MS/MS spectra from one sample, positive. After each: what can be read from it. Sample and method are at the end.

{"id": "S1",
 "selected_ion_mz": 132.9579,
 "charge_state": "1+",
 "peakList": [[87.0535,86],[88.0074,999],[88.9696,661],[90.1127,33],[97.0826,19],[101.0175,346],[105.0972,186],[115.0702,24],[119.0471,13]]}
Reads as inorganic or metal-containing ion. A better scan would help confirm this. RT = 9.7 min

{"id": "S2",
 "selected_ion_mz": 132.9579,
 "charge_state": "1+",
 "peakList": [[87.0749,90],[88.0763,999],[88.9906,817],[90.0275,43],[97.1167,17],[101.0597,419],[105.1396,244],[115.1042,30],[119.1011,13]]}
Reads as inorganic or metal-containing ion. A better scan would help confirm this. RT = 9.7 min

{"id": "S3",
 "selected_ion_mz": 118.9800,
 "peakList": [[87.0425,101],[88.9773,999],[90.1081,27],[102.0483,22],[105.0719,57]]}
Reads as inorganic or metal-containing ion. A better scan would help confirm this. RT = 9.7 min

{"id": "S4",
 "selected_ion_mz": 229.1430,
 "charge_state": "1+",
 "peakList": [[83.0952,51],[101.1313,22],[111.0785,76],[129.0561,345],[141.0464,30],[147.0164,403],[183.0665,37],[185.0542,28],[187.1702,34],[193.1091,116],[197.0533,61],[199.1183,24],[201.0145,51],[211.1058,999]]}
Tentative composition C12H21O4+. A better scan would help confirm this. Some main peaks are unassigned, so the spectrum may be mixed. RT = 9.7 min

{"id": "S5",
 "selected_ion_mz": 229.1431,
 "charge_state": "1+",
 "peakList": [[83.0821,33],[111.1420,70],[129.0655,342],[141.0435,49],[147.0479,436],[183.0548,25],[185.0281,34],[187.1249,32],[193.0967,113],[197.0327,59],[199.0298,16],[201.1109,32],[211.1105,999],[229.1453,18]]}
Tentative composition C12H21O4+. A better scan would help confirm this. Some main peaks are unassigned, so the spectrum may be mixed. RT = 9.7 min

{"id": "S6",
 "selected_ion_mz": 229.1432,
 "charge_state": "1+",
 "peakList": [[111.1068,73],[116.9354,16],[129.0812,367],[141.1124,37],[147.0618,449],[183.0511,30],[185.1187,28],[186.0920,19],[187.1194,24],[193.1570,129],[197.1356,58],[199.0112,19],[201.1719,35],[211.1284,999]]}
Tentative composition C12H21O4+. A better scan would help confirm this. Some main peaks are unassigned, so the spectrum may be mixed. RT = 9.7 min

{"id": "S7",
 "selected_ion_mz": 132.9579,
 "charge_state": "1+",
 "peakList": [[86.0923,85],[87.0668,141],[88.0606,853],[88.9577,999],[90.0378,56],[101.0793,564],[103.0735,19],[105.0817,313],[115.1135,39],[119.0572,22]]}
Reads as inorganic or metal-containing ion. A better scan would help confirm this. RT = 9.8 min

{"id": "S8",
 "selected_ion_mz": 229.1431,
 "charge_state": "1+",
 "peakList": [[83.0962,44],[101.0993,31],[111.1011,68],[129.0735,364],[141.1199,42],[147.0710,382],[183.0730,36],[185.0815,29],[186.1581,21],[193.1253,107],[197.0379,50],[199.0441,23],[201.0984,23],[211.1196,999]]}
The ion is C12H21O4+. A better scan would help confirm this. Some main peaks are unassigned, so the spectrum may be mixed. RT = 9.8 min

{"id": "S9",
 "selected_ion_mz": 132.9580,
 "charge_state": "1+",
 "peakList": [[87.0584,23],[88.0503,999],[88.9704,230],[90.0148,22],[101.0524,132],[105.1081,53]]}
Reads as inorganic or metal-containing ion. A better scan would help confirm this. RT = 9.7 min

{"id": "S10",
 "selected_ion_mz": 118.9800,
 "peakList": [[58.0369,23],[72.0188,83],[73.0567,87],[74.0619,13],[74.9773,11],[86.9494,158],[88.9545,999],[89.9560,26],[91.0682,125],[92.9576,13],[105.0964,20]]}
Reads as inorganic or metal-containing ion. A better scan would help confirm this. RT = 9.7 min

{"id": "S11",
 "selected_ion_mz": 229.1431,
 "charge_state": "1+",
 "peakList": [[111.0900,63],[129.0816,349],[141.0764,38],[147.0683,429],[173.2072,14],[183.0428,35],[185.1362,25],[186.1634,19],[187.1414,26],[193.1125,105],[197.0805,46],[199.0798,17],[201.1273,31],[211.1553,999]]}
Tentative composition C12H21O4+. A better scan would help confirm this. Some main peaks are unassigned, so the spectrum may be mixed. RT = 9.7 min

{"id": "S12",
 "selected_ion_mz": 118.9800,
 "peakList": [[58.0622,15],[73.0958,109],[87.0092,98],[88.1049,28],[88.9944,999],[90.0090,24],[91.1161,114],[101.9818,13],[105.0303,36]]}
Reads as inorganic or metal-containing ion. A better scan would help confirm this. RT = 9.8 min

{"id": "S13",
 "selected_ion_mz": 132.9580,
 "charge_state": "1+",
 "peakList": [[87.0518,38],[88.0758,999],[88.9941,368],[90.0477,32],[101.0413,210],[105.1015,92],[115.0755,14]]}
Reads as inorganic or metal-containing ion. A better scan would help confirm this. RT = 9.7 min

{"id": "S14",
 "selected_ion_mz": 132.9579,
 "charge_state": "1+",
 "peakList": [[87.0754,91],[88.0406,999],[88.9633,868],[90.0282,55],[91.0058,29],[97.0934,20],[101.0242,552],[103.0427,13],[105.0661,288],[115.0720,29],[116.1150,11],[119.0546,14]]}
Reads as inorganic or metal-containing ion. A better scan would help confirm this. RT = 9.7 min

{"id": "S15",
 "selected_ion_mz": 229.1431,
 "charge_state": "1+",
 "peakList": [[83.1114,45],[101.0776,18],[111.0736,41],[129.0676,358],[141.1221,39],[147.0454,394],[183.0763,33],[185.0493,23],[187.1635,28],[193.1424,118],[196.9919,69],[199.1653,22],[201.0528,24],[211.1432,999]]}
Tentative composition C12H21O4+. A better scan would help confirm this. Some main peaks are unassigned, so the spectrum may be mixed. RT = 9.7 min

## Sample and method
Organism: Homo sapiens
Mass spectrometer: LTQ Orbitrap Velos (Thermo Scientific)
Material: maternal plasma
Title: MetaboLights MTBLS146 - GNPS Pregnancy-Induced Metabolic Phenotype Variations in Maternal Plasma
Keywords: Homo sapiens
